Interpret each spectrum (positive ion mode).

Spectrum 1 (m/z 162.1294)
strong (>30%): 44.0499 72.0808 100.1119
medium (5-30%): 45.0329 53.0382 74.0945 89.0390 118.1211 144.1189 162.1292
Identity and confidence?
Fragments with one fitting formula: 100.1119 C6H14N+, 72.0808 C4H10N+, 44.0499 C2H6N+.

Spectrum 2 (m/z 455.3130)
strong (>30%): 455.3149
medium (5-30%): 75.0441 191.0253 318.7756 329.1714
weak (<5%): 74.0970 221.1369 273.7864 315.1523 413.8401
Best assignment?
Fragments with one fitting formula: 75.0441 C3H7O2+, 74.0970 C4H12N+.

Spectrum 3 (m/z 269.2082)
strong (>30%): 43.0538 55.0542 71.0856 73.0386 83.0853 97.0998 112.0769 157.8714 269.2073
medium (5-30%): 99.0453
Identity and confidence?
Fragments with one fitting formula: 71.0856 C5H11+, 55.0542 C4H7+, 43.0538 C3H7+.

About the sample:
Sample origin: Homo sapiens
Instrument: 6545 Q-TOF LC/MS
Study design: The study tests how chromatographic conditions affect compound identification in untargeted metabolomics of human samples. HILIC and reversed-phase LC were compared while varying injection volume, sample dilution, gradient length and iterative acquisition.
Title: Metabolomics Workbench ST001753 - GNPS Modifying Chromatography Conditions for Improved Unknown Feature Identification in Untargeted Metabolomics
Keywords: GNPS
Accession: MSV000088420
